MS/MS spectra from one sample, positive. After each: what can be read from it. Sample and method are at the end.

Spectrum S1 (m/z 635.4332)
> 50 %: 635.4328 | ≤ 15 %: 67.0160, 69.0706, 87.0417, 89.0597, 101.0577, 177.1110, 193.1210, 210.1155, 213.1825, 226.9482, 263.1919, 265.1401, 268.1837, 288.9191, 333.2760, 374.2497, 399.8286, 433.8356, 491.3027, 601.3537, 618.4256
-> Ion formula probably C31H64NaO11+. This ion alone may not settle the call. RT = 1233 s

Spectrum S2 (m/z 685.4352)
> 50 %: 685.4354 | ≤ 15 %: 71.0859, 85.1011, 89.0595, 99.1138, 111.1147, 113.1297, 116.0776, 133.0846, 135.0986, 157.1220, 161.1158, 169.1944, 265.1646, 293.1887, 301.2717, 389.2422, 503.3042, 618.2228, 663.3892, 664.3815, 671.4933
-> The ion is C42H63NaO4P+. This ion alone may not settle the call. RT = 1233 s

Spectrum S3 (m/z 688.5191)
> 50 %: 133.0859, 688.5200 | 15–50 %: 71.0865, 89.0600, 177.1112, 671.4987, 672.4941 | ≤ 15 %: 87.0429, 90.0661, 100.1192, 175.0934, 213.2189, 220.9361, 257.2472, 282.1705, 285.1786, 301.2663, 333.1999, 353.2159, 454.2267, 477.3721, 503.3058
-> C34H74NO12+; most likely C34H70O12 as [M+NH4]+. No structure assigned. RT = 1233 s.
Fragment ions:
- 688.5200: C34H74NO12+ (precursor)
- 503.3058: C22H47O12+ loss of C12H27N
- 353.2159: C16H33O8+
- 282.1705: C15H24NO4+
- 257.2472: C16H33O2+
- 177.1112: C8H17O4+
- 133.0859: C6H13O3+
- 89.0600: C4H9O2+
- 87.0429: C4H7O2+
Ranked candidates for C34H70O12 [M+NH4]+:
- CCCCCCCCCCCCOCCOCCOCCOCCOCCOCCOCCOCCOCCOCCOCCO 22%
- not listed 78%

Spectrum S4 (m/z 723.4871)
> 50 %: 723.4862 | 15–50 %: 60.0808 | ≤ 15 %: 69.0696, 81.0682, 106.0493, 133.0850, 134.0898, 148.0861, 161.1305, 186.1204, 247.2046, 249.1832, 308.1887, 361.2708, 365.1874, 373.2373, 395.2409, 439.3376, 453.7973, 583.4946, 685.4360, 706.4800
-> Small ions: 148.0861 C8H10N3+, 106.0493 C3H8NO3+, 69.0696 C5H9+, 60.0808 C3H10N+. RT = 1236 s

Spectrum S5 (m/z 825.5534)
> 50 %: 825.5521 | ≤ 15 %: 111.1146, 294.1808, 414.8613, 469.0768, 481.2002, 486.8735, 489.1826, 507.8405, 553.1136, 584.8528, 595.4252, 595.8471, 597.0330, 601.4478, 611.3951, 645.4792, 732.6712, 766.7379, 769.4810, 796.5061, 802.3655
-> Ion formula probably C40H82NaO15+. This ion alone may not settle the call. RT = 1236 s

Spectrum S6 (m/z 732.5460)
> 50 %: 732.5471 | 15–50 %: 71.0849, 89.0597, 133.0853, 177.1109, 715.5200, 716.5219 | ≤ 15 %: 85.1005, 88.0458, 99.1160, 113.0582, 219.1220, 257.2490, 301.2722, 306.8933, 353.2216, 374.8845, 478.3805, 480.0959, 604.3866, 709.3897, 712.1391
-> C36H78NO13+; most likely C36H74O13 as [M+NH4]+. No structure assigned. Class: Organooxygen compounds. RT = 1236 s.
Fragment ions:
- 732.5471: C36H78NO13+ (precursor)
- 715.5200: C36H75O13+ loss of NH3
- 604.3866: C27H58NO13+ loss of C9H20
- 301.2722: C18H37O3+
- 219.1220: C10H19O5+
- 177.1109: C8H17O4+
- 133.0853: C6H13O3+
- 99.1160: C7H15+
- 89.0597: C4H9O2+
- 85.1005: C6H13+
- 71.0849: C5H11+
Ranked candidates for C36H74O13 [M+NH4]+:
- CCCCCCCCCCCCOCCOCCOCCOCCOCCOCCOCCOCCOCCOCCOCCOCCO 49%
- CCCCCCCOCCOCCOCCOCCOCCOCCOCCOCCOCCOCCOCCOCCOCCCCC 5%
- CCCCCCOCCOCCOCCOCCOCCOCCOCCOCCOCCOCCOCCOCCOCCCCCC 3%
- CCCCCCCCOCCOCCOCCOCCOCCOCCOCCOCCOCCOCCOCCOCCOCCCC 3%
- not listed 40%

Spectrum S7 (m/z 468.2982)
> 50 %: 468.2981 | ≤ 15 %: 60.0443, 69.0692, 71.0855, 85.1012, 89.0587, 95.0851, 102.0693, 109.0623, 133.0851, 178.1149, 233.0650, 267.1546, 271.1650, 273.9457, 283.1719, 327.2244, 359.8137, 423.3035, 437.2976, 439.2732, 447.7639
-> Small ions: 95.0851 C7H11+, 89.0587 C4H9O2+, 85.1012 C6H13+, 71.0855 C5H11+, 69.0692 C5H9+, 60.0443 C2H6NO+. Often a marker: 89.0587 (polyethylene glycol unit); isomers are possible. RT = 1236 s

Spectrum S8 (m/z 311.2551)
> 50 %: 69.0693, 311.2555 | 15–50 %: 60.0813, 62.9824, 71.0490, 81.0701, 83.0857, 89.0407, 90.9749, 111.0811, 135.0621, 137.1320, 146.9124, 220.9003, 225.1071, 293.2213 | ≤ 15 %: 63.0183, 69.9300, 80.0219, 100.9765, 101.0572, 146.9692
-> Small ions: 111.0811 C7H11O+, 83.0857 C6H11+, 81.0701 C6H9+, 69.0693 C5H9+, 60.0813 C3H10N+. RT = 1239 s

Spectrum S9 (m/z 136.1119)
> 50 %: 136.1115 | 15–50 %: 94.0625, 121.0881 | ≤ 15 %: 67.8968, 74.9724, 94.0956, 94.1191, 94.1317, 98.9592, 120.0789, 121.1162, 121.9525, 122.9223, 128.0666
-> The ion is C9H14N+. RT = 1241 s

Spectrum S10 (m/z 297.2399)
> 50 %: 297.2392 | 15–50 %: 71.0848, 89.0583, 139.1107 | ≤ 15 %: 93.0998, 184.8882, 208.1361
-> Tentatively 2-(2-dodecoxyethoxy)ethanol, CCCCCCCCCCCCOCCOCCO or a related isomer (C16H34O3, [M+Na]+). RT = 1241 s.
Fragment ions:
- 297.2392: C16H34NaO3+ (precursor)
- 139.1107: C9H15O+ loss of C7H19NaO2
- 71.0848: C5H11+

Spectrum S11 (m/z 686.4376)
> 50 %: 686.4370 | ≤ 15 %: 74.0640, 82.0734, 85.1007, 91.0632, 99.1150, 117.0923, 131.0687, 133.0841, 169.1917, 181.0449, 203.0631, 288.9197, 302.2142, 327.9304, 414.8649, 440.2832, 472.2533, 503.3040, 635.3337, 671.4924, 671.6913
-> Small ions: 85.1007 C6H13+. RT = 1242 s

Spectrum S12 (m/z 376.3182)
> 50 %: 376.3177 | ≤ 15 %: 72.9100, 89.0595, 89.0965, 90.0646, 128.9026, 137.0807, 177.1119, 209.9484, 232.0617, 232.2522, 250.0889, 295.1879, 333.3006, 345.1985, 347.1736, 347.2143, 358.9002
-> Small ions: 89.0965 C5H13O+, 89.0595 C4H9O2+. Often a marker: 89.0595 (polyethylene glycol unit); isomers are possible. RT = 1244 s

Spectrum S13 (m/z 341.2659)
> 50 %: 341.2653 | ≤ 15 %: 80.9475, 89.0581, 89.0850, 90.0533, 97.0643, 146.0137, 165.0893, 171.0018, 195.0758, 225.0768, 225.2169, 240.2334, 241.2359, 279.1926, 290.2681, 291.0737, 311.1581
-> Ion formula probably C18H38NaO4+. This ion alone may not settle the call. RT = 1244 s

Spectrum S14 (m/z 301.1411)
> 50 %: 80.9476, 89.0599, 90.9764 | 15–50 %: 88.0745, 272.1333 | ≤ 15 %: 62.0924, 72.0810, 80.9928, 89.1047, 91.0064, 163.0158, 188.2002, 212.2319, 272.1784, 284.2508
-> Ion formula probably C16H22NaO4+. A better scan would help confirm this. Much of the strong signal is not assigned to this ion. RT = 1246 s

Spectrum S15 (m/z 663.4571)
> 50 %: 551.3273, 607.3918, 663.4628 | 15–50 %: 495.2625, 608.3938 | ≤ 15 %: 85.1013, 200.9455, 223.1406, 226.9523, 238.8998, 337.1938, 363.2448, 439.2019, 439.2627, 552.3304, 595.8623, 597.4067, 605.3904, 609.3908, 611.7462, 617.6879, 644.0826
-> Losses from the precursor: C4H8 to 607.3918. Small ions: 85.1013 C6H13+. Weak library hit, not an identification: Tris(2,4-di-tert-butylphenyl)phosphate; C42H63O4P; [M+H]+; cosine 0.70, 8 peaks. RT = 1247 s

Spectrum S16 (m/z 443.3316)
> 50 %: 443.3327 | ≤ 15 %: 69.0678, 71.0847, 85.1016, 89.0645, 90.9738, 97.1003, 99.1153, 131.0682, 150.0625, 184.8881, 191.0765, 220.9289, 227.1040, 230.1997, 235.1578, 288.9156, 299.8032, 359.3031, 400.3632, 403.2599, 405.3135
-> Small ions: 97.1003 C7H13+, 85.1016 C6H13+, 71.0847 C5H11+. RT = 1247 s

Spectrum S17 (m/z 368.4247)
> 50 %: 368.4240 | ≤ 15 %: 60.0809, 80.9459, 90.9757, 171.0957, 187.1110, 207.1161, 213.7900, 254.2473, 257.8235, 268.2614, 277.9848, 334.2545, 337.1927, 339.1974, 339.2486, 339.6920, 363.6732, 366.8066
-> Ion formula probably C25H54N+. A better scan would help confirm this. RT = 1247 s

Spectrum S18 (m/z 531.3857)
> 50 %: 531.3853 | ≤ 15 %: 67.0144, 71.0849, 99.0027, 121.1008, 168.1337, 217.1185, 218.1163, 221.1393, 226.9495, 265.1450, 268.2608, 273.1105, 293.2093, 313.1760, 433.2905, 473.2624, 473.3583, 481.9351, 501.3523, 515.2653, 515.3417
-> Ion formula probably C27H56NaO8+. A better scan would help confirm this. RT = 1252 s

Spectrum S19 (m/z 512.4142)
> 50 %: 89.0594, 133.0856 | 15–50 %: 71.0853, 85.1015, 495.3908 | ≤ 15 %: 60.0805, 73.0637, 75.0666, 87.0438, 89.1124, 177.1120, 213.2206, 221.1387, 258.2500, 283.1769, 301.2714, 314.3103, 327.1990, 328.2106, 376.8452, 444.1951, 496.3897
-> Tentatively Dodecylheptaglycol, CCCCCCCCCCCCOCCOCCOCCOCCOCCOCCOCCO or a related isomer (C26H54O8, [M+NH4]+). RT = 1252 s.
Fragment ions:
- 495.3908: C26H55O8+ loss of NH3
- 327.1990: C14H31O8+ loss of C12H27N
- 221.1387: C10H21O5+
- 177.1120: C8H17O4+
- 133.0856: C6H13O3+
- 89.0594: C4H9O2+
- 87.0438: C4H7O2+
- 85.1015: C6H13+
- 73.0637: C4H9O+
- 71.0853: C5H11+
Ranked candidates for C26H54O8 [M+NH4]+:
- Dodecylheptaglycol, CCCCCCCCCCCCOCCOCCOCCOCCOCCOCCOCCO 67%
- not listed 33%

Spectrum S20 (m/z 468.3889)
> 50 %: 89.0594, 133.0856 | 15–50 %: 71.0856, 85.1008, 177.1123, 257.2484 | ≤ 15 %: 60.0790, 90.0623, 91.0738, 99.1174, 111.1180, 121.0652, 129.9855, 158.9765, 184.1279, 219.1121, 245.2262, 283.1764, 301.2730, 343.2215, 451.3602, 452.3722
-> Tentatively Hexaethylene glycol monododecyl ether, CCCCCCCCCCCCOCCOCCOCCOCCOCCOCCO or a related isomer (C24H50O7, [M+NH4]+). Class: Organooxygen compounds. RT = 1253 s.
Fragment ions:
- 451.3602: C24H51O7+ loss of NH3
- 257.2484: C16H33O2+
- 245.2262: C18H29+
- 121.0652: C8H9O+
- 99.1174: C7H15+
- 85.1008: C6H13+
- 71.0856: C5H11+
Ranked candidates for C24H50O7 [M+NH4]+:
- Hexaethylene glycol monododecyl ether, CCCCCCCCCCCCOCCOCCOCCOCCOCCOCCO 52%
- not listed 48%

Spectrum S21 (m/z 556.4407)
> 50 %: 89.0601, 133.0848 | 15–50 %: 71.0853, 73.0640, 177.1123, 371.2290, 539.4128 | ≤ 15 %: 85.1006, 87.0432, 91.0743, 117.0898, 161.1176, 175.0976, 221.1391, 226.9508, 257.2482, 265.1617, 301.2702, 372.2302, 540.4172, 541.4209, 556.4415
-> Tentatively Octaethylene glycol monododecyl ether, CCCCCCCCCCCCOCCOCCOCCOCCOCCOCCOCCOCCO or a related isomer (C28H58O9, [M+NH4]+). RT = 1255 s.
Fragment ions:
- 556.4415: C28H62NO9+ (precursor)
- 539.4128: C28H59O9+ loss of NH3
- 371.2290: C16H35O9+ loss of C12H27N
- 257.2482: C16H33O2+
- 221.1391: C10H21O5+
- 177.1123: C8H17O4+
- 161.1176: C8H17O3+
- 133.0848: C6H13O3+
- 117.0898: C6H13O2+
- 91.0743: C4H11O2+
- 89.0601: C4H9O2+
- 85.1006: C6H13+
- 73.0640: C4H9O+
- 71.0853: C5H11+
Ranked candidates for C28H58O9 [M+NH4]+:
- Octaethylene glycol monododecyl ether, CCCCCCCCCCCCOCCOCCOCCOCCOCCOCCOCCOCCO 55%
- not listed 45%

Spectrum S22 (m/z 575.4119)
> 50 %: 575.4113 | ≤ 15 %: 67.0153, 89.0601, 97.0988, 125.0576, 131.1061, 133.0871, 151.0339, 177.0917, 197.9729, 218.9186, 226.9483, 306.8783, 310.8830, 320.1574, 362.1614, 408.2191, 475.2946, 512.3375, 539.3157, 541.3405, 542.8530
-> Ion formula probably C29H60NaO9+. This ion alone may not settle the call. RT = 1255 s

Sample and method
Sample origin: Homo sapiens
Mass spectrometer: 6540 Q-TOF LC/MS
Material: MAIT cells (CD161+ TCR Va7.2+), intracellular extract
Time: 16 h
Treatment: IL-12/IL-18 plus anti-CD3/CD28
Study: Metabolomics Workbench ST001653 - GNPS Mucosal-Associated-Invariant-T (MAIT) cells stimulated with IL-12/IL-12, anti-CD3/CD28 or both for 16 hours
